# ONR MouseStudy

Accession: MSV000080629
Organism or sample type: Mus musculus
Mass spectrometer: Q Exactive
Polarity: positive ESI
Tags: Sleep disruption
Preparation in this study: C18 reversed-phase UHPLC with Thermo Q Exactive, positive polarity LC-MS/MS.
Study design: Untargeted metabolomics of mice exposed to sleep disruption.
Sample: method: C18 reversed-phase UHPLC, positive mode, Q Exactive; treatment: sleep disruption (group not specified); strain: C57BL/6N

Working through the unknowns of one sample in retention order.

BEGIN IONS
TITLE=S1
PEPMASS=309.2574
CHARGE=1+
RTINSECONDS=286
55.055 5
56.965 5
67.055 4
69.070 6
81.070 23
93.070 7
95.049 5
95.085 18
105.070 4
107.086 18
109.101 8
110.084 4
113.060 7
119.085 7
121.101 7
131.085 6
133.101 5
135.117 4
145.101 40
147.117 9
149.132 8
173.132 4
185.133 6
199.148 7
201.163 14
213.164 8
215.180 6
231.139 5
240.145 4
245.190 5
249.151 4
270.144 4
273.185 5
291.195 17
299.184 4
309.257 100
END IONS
Ion formula probably C23H33+.
Peak formulas, by exact mass: m/z 55.055 C4H7+ | m/z 67.055 C5H7+ | m/z 69.070 C5H9+ | m/z 81.070 C6H9+ | m/z 93.070 C7H9+ | m/z 95.085 C7H11+ | m/z 105.070 C8H9+ | m/z 107.086 C8H11+ | m/z 109.101 C8H13+ | m/z 119.085 C9H11+ loss of C14H22 | m/z 121.101 C9H13+ loss of C14H20 | m/z 131.085 C10H11+ loss of C13H22 | m/z 133.101 C10H13+ loss of C13H20 | m/z 135.117 C10H15+ loss of C13H18 | m/z 145.101 C11H13+ loss of C12H20 | m/z 147.117 C11H15+ loss of C12H18 | m/z 149.132 C11H17+ loss of C12H16 | m/z 173.132 C13H17+ loss of C10H16 | m/z 185.133 C14H17+ loss of C9H16 | m/z 199.148 C15H19+ loss of C8H14 | m/z 201.163 C15H21+ loss of C8H12 | m/z 213.164 C16H21+ loss of C7H12 | m/z 215.180 C16H23+ loss of C7H10 | m/z 309.257 C23H33+ (precursor)

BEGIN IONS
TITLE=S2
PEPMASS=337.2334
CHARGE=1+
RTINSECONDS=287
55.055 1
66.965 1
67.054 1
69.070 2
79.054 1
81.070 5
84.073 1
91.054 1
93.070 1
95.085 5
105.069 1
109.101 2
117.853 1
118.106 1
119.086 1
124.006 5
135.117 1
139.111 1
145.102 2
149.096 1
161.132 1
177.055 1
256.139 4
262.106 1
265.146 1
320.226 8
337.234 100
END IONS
Likely formula C18H34O4 ([M+Na]+, ion C18H34NaO4+). A better scan would help confirm this.
Peak formulas, by exact mass: m/z 55.055 C4H7+ | m/z 67.054 C5H7+ | m/z 69.070 C5H9+ | m/z 79.054 C6H7+ | m/z 81.070 C6H9+ | m/z 91.054 C7H7+ | m/z 93.070 C7H9+ | m/z 95.085 C7H11+ | m/z 105.069 C8H9+ | m/z 109.101 C8H13+ | m/z 119.086 C9H11+ | m/z 135.117 C10H15+ | m/z 139.111 C9H15O+ loss of C9H19NaO3 | m/z 145.102 C11H13+ loss of C7H21NaO4 | m/z 149.096 C10H13O+ loss of C8H21NaO3 | m/z 161.132 C12H17+ loss of C6H17NaO4 | m/z 337.234 C18H34NaO4+ (precursor)

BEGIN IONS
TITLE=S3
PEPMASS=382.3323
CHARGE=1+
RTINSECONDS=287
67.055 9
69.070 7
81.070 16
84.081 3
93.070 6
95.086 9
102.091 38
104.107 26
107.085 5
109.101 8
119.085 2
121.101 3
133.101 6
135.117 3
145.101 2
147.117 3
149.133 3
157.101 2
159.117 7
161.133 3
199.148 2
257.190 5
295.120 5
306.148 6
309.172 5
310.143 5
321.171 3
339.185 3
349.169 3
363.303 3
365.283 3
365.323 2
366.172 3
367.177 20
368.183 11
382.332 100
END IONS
Ion formula probably C23H44NO3+. A better scan would help confirm this.
Peak formulas, by exact mass: m/z 67.055 C5H7+ | m/z 69.070 C5H9+ | m/z 81.070 C6H9+ | m/z 84.081 C5H10N+ | m/z 93.070 C7H9+ | m/z 95.086 C7H11+ | m/z 102.091 C5H12NO+ | m/z 104.107 C5H14NO+ | m/z 107.085 C8H11+ | m/z 109.101 C8H13+ | m/z 119.085 C9H11+ | m/z 121.101 C9H13+ | m/z 133.101 C10H13+ | m/z 135.117 C10H15+ | m/z 145.101 C11H13+ | m/z 147.117 C11H15+ | m/z 149.133 C11H17+ | m/z 157.101 C12H13+ | m/z 159.117 C12H15+ | m/z 161.133 C12H17+ | m/z 199.148 C15H19+ loss of C8H25NO3 | m/z 382.332 C23H44NO3+ (precursor)

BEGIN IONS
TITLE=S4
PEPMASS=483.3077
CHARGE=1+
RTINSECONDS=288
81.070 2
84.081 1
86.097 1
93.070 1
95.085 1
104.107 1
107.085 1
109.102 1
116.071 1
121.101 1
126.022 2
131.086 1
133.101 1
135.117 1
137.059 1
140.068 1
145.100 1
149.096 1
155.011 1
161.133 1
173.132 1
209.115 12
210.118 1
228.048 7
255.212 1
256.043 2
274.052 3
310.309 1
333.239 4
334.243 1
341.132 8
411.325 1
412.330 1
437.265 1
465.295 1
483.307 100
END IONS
Likely formula C28H44O5 ([M+Na]+, ion C28H44NaO5+).

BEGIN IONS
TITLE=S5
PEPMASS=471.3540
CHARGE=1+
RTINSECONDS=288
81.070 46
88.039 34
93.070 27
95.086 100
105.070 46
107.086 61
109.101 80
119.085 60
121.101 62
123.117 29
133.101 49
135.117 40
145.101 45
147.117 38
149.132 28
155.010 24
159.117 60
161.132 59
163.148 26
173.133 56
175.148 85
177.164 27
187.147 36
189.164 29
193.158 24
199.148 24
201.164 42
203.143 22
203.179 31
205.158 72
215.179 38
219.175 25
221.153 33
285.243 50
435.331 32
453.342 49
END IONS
Formula candidates: C24H47N4O5+ (score 0.40, explains 100%). Neutral losses: H2O to 453.342, 2 H2O to 435.331. Fragments with one fitting formula: 173.133 C13H17+, 163.148 C12H19+, 161.132 C12H17+, 159.117 C12H15+, 149.132 C11H17+, 147.117 C11H15+, 145.101 C11H13+, 135.117 C10H15+, 133.101 C10H13+, 123.117 C9H15+, 121.101 C9H13+, 119.085 C9H11+, 109.101 C8H13+, 107.086 C8H11+, 105.070 C8H9+, 95.086 C7H11+, 93.070 C7H9+, 88.039 C3H6NO2+, 81.070 C6H9+.

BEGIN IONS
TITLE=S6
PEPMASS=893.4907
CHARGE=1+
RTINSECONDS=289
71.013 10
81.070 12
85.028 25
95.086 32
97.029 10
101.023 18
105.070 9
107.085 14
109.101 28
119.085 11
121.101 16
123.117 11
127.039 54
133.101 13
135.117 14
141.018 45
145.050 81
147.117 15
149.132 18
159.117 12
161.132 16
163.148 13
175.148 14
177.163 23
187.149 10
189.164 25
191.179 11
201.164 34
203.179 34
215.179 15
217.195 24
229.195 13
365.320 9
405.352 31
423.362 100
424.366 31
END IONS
Ion formula probably C47H73O16+.
Peak formulas, by exact mass: m/z 71.013 C3H3O2+ | m/z 81.070 C6H9+ | m/z 85.028 C4H5O2+ | m/z 95.086 C7H11+ | m/z 97.029 C5H5O2+ | m/z 101.023 C4H5O3+ | m/z 105.070 C8H9+ | m/z 107.085 C8H11+ | m/z 109.101 C8H13+ | m/z 119.085 C9H11+ | m/z 121.101 C9H13+ | m/z 123.117 C9H15+ | m/z 127.039 C6H7O3+ | m/z 133.101 C10H13+ | m/z 135.117 C10H15+ | m/z 141.018 C6H5O4+ | m/z 145.050 C6H9O4+ | m/z 147.117 C11H15+ | m/z 149.132 C11H17+ | m/z 159.117 C12H15+ | m/z 161.132 C12H17+ | m/z 163.148 C12H19+ | m/z 175.148 C13H19+ | m/z 177.163 C13H21+ | m/z 187.149 C14H19+ | m/z 189.164 C14H21+ | m/z 191.179 C14H23+ | m/z 201.164 C15H21+ | m/z 203.179 C15H23+ | m/z 215.179 C16H23+ | m/z 217.195 C16H25+ | m/z 229.195 C17H25+ | m/z 365.320 C27H41+ | m/z 405.352 C30H45+ | m/z 423.362 C30H47O+

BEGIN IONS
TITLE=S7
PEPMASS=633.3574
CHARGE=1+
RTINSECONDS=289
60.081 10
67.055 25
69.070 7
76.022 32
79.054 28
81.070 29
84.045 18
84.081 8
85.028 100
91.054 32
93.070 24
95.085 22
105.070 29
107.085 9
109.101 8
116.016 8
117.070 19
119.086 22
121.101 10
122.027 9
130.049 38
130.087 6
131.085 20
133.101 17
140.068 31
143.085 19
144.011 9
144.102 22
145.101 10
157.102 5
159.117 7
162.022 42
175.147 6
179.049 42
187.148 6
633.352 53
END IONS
Fragments with one fitting formula: 159.117 C12H15+, 157.102 C12H13+, 145.101 C11H13+, 143.085 C11H11+, 133.101 C10H13+, 131.085 C10H11+, 130.087 C6H12NO2+, 130.049 C5H8NO3+, 121.101 C9H13+, 119.086 C9H11+, 117.070 C9H9+, 109.101 C8H13+, 107.085 C8H11+, 105.070 C8H9+, 95.085 C7H11+, 93.070 C7H9+, 91.054 C7H7+, 85.028 C4H5O2+, 84.081 C5H10N+, 84.045 C4H6NO+, 81.070 C6H9+, 79.054 C6H7+, 69.070 C5H9+, 67.055 C5H7+, 60.081 C3H10N+. Often a marker: 91.054 (benzyl or tropylium), 85.028 (the acylcarnitine marker), 84.045 (glutamate or glutamine fragment); isomers are possible.

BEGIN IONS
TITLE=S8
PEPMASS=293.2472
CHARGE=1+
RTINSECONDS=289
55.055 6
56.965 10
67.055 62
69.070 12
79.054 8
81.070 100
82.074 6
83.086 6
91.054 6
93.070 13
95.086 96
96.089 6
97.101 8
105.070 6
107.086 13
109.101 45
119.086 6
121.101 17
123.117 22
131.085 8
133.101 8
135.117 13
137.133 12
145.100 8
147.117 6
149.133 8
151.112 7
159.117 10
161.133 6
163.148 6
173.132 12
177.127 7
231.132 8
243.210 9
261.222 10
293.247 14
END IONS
Tentatively the lipid FA 18:3 methyl ester (C19H32O2, [M+H]+).
Peak formulas, by exact mass: m/z 55.055 C4H7+ | m/z 67.055 C5H7+ | m/z 69.070 C5H9+ | m/z 79.054 C6H7+ | m/z 81.070 C6H9+ | m/z 83.086 C6H11+ | m/z 91.054 C7H7+ | m/z 93.070 C7H9+ | m/z 95.086 C7H11+ loss of C12H22O2 | m/z 97.101 C7H13+ loss of C12H20O2 | m/z 105.070 C8H9+ loss of C11H24O2 | m/z 107.086 C8H11+ loss of C11H22O2 | m/z 109.101 C8H13+ loss of C11H20O2 | m/z 119.086 C9H11+ loss of C10H22O2 | m/z 121.101 C9H13+ loss of C10H20O2 | m/z 123.117 C9H15+ loss of C10H18O2 | m/z 131.085 C10H11+ loss of C9H22O2 | m/z 133.101 C10H13+ loss of C9H20O2 | m/z 135.117 C10H15+ loss of C9H18O2 | m/z 137.133 C10H17+ loss of C9H16O2 | m/z 145.100 C11H13+ loss of C8H20O2 | m/z 147.117 C11H15+ loss of C8H18O2 | m/z 149.133 C11H17+ loss of C8H16O2 | m/z 151.112 C10H15O+ loss of C9H18O | m/z 159.117 C12H15+ loss of C7H18O2 | m/z 161.133 C12H17+ loss of C7H16O2 | m/z 163.148 C12H19+ loss of C7H14O2 | m/z 177.127 C12H17O+ loss of C7H16O | m/z 243.210 C18H27+ loss of CH6O2 | m/z 261.222 C18H29O+ loss of CH4O | m/z 293.247 C19H33O2+ (precursor)
